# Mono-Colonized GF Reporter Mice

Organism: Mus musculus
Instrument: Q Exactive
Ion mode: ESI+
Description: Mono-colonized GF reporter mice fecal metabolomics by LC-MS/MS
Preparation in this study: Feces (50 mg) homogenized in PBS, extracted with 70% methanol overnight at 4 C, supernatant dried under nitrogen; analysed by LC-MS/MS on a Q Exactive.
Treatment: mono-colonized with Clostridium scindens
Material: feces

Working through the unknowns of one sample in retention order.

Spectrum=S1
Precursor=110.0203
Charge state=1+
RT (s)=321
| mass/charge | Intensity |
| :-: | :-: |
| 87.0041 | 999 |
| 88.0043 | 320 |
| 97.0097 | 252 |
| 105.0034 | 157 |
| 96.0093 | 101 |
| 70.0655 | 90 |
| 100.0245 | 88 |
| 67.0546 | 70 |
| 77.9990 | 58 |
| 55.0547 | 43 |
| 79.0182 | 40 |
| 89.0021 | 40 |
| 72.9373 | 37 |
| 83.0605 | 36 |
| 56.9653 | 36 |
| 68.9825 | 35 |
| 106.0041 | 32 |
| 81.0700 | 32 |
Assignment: Reads as magnesium adduct ion (MgC2H4N3O+).

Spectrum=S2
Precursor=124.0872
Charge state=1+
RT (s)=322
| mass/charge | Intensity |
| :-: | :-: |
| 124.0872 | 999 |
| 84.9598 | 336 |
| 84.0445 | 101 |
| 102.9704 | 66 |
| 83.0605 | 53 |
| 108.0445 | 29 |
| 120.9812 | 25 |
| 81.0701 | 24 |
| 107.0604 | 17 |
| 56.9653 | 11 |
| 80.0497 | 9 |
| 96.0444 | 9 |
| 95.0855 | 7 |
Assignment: Best ion formula, uncertain: C6H10N3+. The call may need more than this one scan.

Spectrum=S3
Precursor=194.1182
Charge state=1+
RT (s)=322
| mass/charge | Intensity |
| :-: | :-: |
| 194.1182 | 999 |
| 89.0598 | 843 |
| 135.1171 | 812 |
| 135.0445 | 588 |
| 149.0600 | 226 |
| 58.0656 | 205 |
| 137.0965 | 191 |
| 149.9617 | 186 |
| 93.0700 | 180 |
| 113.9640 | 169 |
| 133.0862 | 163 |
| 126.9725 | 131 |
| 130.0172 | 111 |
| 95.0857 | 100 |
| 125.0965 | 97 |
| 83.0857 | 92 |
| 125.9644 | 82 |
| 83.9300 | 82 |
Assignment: Best ion formula, uncertain: C11H16NO2+.
Peak formulas, by exact mass: 194.1182: C11H16NO2+ precursor; 149.0600: C9H9O2+ (C2H7N lost); 137.0965: C9H13O+ (C2H3NO lost); 135.1171: C10H15+ (CHNO2 lost); 135.0445: C8H7O2+ (C3H9N lost); 125.0965: C8H13O+ (C3H3NO lost); 95.0857: C7H11+ (C4H5NO2 lost); 93.0700: C7H9+ (C4H7NO2 lost); 83.0857: C6H11+ (C5H5NO2 lost); 58.0656: C3H8N+ (C8H8O2 lost)
Candidates, with the chance of each: (3-carboxyphenyl)methyl-trimethylazanium, C[N+](C)(C)Cc1cccc(C(=O)O)c1 as [M]+ 0.30; (4-carboxyphenyl)methyl-trimethylazanium, C[N+](C)(C)Cc1ccc(C(=O)O)cc1 as [M]+ 0.17; 1,3-Benzodioxolylbutanamine, CCC(N)Cc1ccc2c(c1)OCO2 as [M+H]+ 0.07; other 0.46

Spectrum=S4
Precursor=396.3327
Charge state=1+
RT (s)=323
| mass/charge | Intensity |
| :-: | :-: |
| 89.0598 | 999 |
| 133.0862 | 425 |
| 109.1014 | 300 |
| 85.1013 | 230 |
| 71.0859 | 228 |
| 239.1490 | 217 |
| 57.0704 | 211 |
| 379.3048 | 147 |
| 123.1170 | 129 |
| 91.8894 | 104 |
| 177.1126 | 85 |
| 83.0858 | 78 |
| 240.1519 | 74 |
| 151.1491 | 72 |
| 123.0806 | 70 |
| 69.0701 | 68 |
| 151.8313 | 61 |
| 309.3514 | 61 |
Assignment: Ion C20H46NO6+, likely [M+NH4]+ of C20H42O6; structure open.
Peak formulas, by exact mass: 379.3048: C20H43O6+ (NH3 lost); 239.1490: C10H23O6+ (C10H23N lost); 177.1126: C8H17O4+; 151.1491: C11H19+; 133.0862: C6H13O3+; 123.1170: C9H15+; 109.1014: C8H13+; 89.0598: C4H9O2+; 85.1013: C6H13+; 83.0858: C6H11+; 71.0859: C5H11+; 69.0701: C5H9+; 57.0704: C4H9+
Candidates for C20H42O6 [M+NH4]+, with the chance of each: 2-[2-[2-[2-(2-decoxyethoxy)ethoxy]ethoxy]ethoxy]ethanol, CCCCCCCCCCOCCOCCOCCOCCOCCO 0.10; other 0.90

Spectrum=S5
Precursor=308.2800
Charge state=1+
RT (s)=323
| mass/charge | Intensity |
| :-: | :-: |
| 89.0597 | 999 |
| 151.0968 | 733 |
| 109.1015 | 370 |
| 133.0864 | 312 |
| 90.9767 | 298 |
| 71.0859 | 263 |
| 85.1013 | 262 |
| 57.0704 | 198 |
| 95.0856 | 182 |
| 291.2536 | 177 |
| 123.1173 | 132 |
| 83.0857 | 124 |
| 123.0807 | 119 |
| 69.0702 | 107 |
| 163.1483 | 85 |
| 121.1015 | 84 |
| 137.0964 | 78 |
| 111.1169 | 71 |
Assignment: [M+NH4]+ of C16H34O4; a weak lead is 2-[2-(2-decoxyethoxy)ethoxy]ethanol, CCCCCCCCCCOCCOCCOCCO or something close to it. Class: Organooxygen compounds.
Peak formulas, by exact mass: 291.2536: C16H35O4+ (NH3 lost); 163.1483: C12H19+ (C4H19NO4 lost); 151.0968: C6H15O4+ (C10H23N lost); 137.0964: C9H13O+ (C7H25NO3 lost); 123.1173: C9H15+ (C7H23NO4 lost); 111.1169: C8H15+ (C8H23NO4 lost); 109.1015: C8H13+ (C8H25NO4 lost); 95.0856: C7H11+; 85.1013: C6H13+; 83.0857: C6H11+; 71.0859: C5H11+; 69.0702: C5H9+; 57.0704: C4H9+
Candidates for C16H34O4 [M+NH4]+, with the chance of each: 2-[2-(2-decoxyethoxy)ethoxy]ethanol, CCCCCCCCCCOCCOCCOCCO 0.37; 2-[2-[2-(7-methylnonoxy)ethoxy]ethoxy]ethanol, CCC(C)CCCCCCOCCOCCOCCO 0.04; other 0.59

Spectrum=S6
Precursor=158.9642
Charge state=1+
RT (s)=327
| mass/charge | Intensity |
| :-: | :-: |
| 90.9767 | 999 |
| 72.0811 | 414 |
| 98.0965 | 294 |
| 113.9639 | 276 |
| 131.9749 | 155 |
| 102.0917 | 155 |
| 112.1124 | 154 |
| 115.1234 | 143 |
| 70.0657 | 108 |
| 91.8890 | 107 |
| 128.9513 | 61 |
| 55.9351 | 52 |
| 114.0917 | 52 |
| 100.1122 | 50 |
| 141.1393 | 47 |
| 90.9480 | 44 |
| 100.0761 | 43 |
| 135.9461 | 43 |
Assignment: Formula: undetermined. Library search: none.

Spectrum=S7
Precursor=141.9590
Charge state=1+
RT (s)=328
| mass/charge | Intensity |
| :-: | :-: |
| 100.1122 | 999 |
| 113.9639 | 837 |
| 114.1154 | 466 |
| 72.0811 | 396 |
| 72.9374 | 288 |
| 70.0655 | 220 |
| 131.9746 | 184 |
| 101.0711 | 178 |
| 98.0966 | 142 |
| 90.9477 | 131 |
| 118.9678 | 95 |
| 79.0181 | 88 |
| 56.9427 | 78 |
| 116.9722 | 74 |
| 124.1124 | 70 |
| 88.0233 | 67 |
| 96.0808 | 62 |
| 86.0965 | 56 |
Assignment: Neutral losses: CO to 113.9639. Formula: undetermined. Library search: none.

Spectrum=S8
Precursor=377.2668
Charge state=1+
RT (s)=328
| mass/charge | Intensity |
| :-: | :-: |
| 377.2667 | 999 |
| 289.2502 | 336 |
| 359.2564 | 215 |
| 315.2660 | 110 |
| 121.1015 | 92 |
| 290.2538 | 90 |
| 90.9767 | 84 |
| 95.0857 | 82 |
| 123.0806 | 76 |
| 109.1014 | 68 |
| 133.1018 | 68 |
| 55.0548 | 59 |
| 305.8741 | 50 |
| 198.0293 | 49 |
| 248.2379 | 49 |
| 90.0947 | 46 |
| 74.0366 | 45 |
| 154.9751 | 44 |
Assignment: [M+Na]+ of C21H38O4; best candidate, uncertain: Rioprostil, CCCCC(C)(O)CC=CC1C(O)CC(=O)C1CCCCCCCO.
Peak formulas, by exact mass: 377.2667: C21H38NaO4+ precursor; 359.2564: C21H36NaO3+ (H2O lost); 315.2660: C20H36NaO+ (CH2O3 lost); 289.2502: C18H34NaO+ (C3H4O3 lost); 133.1018: C10H13+; 109.1014: C8H13+; 95.0857: C7H11+; 55.0548: C4H7+
Candidates for C21H38O4 [M+Na]+, with the chance of each: Rioprostil, CCCCC(C)(O)CC=CC1C(O)CC(=O)C1CCCCCCCO 0.70; other 0.30

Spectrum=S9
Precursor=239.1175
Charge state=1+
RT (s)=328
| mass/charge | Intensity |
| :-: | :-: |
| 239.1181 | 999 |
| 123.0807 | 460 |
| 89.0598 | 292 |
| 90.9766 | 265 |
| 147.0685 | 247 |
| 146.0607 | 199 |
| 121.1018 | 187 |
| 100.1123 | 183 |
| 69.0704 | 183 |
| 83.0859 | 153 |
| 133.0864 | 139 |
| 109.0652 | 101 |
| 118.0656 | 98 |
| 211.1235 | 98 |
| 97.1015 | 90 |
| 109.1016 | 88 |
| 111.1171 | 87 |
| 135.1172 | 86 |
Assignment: Best ion formula, uncertain: C15H15N2O+. The call may need more than this one scan.

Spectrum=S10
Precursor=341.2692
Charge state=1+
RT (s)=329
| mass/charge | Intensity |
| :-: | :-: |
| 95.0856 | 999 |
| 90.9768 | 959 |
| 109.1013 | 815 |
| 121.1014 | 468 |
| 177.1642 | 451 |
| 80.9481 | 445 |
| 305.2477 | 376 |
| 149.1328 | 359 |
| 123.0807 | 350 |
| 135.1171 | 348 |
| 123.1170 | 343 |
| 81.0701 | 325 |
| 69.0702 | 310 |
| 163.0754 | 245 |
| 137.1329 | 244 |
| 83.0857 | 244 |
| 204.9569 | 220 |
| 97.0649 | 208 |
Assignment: Ion C20H37O4+, likely [M+H]+ of C20H36O4; structure open.
Peak formulas, by exact mass: 305.2477: C20H33O2+ (2 H2O lost); 177.1642: C13H21+ (C7H16O4 lost); 163.0754: C10H11O2+ (C10H26O2 lost); 149.1328: C11H17+ (C9H20O4 lost); 137.1329: C10H17+; 135.1171: C10H15+; 123.1170: C9H15+; 109.1013: C8H13+; 97.0649: C6H9O+; 95.0856: C7H11+; 83.0857: C6H11+; 81.0701: C6H9+; 69.0702: C5H9+

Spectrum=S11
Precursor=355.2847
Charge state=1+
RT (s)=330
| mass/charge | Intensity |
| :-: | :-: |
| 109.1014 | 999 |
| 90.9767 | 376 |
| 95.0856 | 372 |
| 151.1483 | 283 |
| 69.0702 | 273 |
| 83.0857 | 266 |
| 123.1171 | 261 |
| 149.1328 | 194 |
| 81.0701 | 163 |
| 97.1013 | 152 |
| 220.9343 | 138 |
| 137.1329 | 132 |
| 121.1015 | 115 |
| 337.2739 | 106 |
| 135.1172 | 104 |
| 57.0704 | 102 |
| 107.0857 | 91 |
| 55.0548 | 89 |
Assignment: Ion C21H39O4+, likely [M+H]+ of C21H38O4; structure open.
Peak formulas, by exact mass: 337.2739: C21H37O3+ (H2O lost); 151.1483: C11H19+; 149.1328: C11H17+; 137.1329: C10H17+; 135.1172: C10H15+; 123.1171: C9H15+; 109.1014: C8H13+; 107.0857: C8H11+; 97.1013: C7H13+; 95.0856: C7H11+; 83.0857: C6H11+; 81.0701: C6H9+; 69.0702: C5H9+; 57.0704: C4H9+; 55.0548: C4H7+

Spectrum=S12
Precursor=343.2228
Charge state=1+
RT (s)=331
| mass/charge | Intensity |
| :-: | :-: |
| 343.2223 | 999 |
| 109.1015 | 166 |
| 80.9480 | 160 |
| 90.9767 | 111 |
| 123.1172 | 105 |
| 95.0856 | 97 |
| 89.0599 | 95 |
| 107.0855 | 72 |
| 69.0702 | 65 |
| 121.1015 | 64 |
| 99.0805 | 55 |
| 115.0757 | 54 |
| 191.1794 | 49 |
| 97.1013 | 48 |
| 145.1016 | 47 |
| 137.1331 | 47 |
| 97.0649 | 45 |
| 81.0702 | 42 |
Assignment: By mass alone: 145.1016 C11H13+, 137.1331 C10H17+, 123.1172 C9H15+, 115.0757 C6H11O2+, 109.1015 C8H13+, 107.0855 C8H11+, 99.0805 C6H11O+, 97.1013 C7H13+, 97.0649 C6H9O+, 95.0856 C7H11+, 89.0599 C4H9O2+, 81.0702 C6H9+, 69.0702 C5H9+. Often a marker: 89.0599 (polyethylene glycol unit); isomers are possible. Formula: undetermined. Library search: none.

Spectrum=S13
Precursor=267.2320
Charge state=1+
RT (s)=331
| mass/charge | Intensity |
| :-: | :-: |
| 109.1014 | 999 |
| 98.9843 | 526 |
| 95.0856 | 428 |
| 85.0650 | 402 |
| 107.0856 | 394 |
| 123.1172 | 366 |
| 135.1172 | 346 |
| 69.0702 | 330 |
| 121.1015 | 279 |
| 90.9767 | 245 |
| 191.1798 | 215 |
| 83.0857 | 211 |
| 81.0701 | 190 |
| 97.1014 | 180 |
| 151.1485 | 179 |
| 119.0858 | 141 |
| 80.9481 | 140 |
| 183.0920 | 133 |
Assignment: Ion C17H31O2+, likely [M+H]+ of C17H30O2; structure open.
Peak formulas, by exact mass: 191.1798: C14H23+ (C3H8O2 lost); 151.1485: C11H19+ (C6H12O2 lost); 135.1172: C10H15+ (C7H16O2 lost); 123.1172: C9H15+ (C8H16O2 lost); 119.0858: C9H11+ (C8H20O2 lost); 109.1014: C8H13+ (C9H18O2 lost); 107.0856: C8H11+ (C9H20O2 lost); 97.1014: C7H13+ (C10H18O2 lost); 95.0856: C7H11+ (C10H20O2 lost); 85.0650: C5H9O+ (C12H22O lost); 83.0857: C6H11+ (C11H20O2 lost); 81.0701: C6H9+ (C11H22O2 lost); 69.0702: C5H9+ (C12H22O2 lost)

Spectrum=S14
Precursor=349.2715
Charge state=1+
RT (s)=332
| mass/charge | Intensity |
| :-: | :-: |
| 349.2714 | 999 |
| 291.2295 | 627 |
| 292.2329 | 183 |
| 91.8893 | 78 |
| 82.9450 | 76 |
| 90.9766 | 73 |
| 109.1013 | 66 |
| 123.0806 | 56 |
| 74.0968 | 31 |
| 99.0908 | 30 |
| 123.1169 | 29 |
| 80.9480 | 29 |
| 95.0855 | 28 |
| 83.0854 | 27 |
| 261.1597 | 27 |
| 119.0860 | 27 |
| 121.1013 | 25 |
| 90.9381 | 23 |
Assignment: By mass alone: 109.1013 C8H13+. Formula: undetermined. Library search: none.

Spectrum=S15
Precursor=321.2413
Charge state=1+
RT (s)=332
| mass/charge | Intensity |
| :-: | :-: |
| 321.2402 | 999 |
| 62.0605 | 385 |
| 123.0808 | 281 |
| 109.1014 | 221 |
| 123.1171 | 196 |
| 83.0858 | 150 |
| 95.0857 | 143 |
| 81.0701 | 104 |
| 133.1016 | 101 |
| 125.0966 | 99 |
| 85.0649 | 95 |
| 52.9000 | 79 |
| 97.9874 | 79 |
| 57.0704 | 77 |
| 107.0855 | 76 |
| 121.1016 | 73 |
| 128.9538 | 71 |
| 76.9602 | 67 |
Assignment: By mass alone: 133.1016 C10H13+, 125.0966 C8H13O+, 123.1171 C9H15+, 109.1014 C8H13+, 107.0855 C8H11+, 95.0857 C7H11+, 85.0649 C5H9O+, 83.0858 C6H11+, 81.0701 C6H9+, 62.0605 C2H8NO+, 57.0704 C4H9+. Formula: undetermined. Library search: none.

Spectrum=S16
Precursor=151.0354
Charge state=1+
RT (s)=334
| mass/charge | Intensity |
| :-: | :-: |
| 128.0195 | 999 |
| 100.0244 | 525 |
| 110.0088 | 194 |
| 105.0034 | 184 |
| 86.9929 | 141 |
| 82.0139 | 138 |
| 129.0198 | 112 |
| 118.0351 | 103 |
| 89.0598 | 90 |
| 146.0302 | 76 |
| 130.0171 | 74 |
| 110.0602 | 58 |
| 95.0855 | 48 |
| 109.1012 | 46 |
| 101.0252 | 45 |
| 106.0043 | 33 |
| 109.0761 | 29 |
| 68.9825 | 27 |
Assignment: Reads as magnesium adduct ion (MgC5H7N2O2+).

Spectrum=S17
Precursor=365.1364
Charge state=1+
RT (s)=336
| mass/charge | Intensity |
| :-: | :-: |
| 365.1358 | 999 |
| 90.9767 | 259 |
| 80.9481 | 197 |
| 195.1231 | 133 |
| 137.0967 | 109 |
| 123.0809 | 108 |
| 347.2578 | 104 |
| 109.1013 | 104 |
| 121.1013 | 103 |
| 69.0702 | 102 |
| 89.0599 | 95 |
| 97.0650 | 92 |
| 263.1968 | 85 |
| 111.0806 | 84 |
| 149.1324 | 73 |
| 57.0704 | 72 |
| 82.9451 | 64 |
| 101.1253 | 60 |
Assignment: Best ion formula, uncertain: C20H22NaO5+. A better scan would help confirm this.

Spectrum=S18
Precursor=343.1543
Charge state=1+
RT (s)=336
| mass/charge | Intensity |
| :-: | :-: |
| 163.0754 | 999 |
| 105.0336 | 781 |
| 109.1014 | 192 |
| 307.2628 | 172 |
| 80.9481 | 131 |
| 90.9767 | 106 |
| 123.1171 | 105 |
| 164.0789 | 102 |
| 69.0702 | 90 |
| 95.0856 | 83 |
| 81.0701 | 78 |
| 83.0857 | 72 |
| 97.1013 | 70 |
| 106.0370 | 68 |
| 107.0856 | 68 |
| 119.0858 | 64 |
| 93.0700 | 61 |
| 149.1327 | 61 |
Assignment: Likely Di(propylene glycol) dibenzoate, CC(COCC(C)OC(=O)c1ccccc1)OC(=O)c1ccccc1 or a close isomer (C20H22O5, [M+H]+).
Peak formulas, by exact mass: 163.0754: C10H11O2+ (C10H12O3 lost); 149.1327: C11H17+ (C9H6O5 lost); 123.1171: C9H15+; 119.0858: C9H11+; 109.1014: C8H13+; 107.0856: C8H11+; 105.0336: C7H5O+; 97.1013: C7H13+; 95.0856: C7H11+; 93.0700: C7H9+; 83.0857: C6H11+; 81.0701: C6H9+; 69.0702: C5H9+
Candidates for C20H22O5 [M+H]+, with the chance of each: Di(propylene glycol) dibenzoate, CC(COCC(C)OC(=O)c1ccccc1)OC(=O)c1ccccc1 0.43; 3-(3-benzoyloxypropoxy)propyl benzoate, O=C(OCCCOCCCOC(=O)c1ccccc1)c1ccccc1 0.11; 2-(2-benzoyloxypropoxy)propyl benzoate, CC(COC(=O)c1ccccc1)OCC(C)OC(=O)c1ccccc1 0.06; other 0.40

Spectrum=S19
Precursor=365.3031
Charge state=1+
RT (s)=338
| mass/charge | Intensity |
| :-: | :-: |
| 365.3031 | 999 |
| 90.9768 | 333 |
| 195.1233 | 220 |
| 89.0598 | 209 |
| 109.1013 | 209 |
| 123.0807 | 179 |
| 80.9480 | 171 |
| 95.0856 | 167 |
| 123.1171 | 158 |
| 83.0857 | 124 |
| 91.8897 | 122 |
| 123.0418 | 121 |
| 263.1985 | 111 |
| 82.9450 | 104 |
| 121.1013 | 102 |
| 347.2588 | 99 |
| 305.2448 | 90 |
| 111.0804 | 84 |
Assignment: Best ion formula, uncertain: C21H42NaO3+. A better scan would help confirm this.
Peak formulas, by exact mass: 365.3031: C21H42NaO3+ precursor; 305.2448: C18H34NaO2+ (C3H8O lost); 263.1985: C15H28NaO2+ (C6H14O lost); 123.1171: C9H15+; 123.0418: C5H8NaO2+; 111.0804: C7H11O+; 109.1013: C8H13+; 95.0856: C7H11+; 83.0857: C6H11+

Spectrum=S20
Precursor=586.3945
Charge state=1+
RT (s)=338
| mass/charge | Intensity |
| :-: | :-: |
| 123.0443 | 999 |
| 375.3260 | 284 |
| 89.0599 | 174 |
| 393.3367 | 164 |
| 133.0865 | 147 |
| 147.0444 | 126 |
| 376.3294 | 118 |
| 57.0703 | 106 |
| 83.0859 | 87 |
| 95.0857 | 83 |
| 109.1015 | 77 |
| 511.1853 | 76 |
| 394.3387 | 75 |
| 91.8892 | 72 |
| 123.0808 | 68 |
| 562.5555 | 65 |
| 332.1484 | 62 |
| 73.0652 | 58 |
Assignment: Ion C31H56NO9+, likely [M+NH4]+ of C31H52O9; structure open.
Peak formulas, by exact mass: 393.3367: C25H45O3+ (C6H11NO6 lost); 375.3260: C25H43O2+; 147.0444: C9H7O2+; 123.0443: C7H7O2+; 109.1015: C8H13+; 95.0857: C7H11+; 83.0859: C6H11+; 73.0652: C4H9O+; 57.0703: C4H9+

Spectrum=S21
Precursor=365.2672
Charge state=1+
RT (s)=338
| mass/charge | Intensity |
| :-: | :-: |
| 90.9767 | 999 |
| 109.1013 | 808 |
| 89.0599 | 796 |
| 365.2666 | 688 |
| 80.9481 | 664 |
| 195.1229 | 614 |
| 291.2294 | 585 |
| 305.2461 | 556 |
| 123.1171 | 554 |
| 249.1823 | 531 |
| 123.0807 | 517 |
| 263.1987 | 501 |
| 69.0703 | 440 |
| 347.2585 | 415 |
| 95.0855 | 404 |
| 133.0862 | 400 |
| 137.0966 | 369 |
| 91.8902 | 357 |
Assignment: Ion C20H38NaO4+, likely [M+Na]+ of C20H38O4; structure open. A better scan would help confirm this.
Peak formulas, by exact mass: 365.2666: C20H38NaO4+ precursor; 305.2461: C18H34NaO2+ (C2H4O2 lost); 291.2294: C17H32NaO2+ (C3H6O2 lost); 263.1987: C15H28NaO2+ (C5H10O2 lost); 249.1823: C14H26NaO2+ (C6H12O2 lost); 137.0966: C9H13O+; 123.1171: C9H15+; 109.1013: C8H13+; 95.0855: C7H11+; 69.0703: C5H9+

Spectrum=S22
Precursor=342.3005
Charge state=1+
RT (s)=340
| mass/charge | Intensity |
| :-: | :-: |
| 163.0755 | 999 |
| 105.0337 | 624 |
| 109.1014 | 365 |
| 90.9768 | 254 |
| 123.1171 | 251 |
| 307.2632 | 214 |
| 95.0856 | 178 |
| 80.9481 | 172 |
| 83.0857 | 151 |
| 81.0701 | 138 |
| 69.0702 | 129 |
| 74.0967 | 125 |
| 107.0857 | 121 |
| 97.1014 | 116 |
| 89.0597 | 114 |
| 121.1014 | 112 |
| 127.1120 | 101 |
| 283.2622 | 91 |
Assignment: Ion C20H40NO3+, likely [M+NH4]+ of C20H36O3; structure open.
Peak formulas, by exact mass: 307.2632: C20H35O2+ (H2O + NH3 lost); 283.2622: C18H35O2+ (C2H5NO lost); 127.1120: C8H15O+; 123.1171: C9H15+; 109.1014: C8H13+; 107.0857: C8H11+; 105.0337: C7H5O+; 97.1014: C7H13+; 95.0856: C7H11+; 83.0857: C6H11+; 81.0701: C6H9+; 69.0702: C5H9+

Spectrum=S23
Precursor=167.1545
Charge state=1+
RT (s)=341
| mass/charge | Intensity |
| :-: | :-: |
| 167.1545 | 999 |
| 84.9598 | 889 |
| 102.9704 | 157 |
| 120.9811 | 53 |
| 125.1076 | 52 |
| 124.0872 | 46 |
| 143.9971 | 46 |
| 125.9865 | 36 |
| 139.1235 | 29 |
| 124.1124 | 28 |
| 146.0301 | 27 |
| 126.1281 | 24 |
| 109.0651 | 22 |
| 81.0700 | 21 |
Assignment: Best ion formula, uncertain: C10H19N2+. The call may need more than this one scan. Some main peaks are unassigned, so the spectrum may be mixed.

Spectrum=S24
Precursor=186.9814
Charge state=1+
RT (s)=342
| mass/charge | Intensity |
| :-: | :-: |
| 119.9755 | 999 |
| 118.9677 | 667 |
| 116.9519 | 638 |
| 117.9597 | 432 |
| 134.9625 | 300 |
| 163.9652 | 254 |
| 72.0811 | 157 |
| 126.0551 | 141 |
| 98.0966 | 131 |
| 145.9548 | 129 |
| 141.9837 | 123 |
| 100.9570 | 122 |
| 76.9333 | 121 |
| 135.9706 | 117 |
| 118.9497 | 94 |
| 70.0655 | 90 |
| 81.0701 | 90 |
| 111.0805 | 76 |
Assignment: Reads as inorganic or metal-containing ion.

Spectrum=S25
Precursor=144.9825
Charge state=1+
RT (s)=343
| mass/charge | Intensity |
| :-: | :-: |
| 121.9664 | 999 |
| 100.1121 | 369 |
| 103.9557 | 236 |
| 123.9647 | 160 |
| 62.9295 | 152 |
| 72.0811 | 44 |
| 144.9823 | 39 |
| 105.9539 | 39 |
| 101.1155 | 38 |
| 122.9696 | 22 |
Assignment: Reads as inorganic or metal-containing ion.
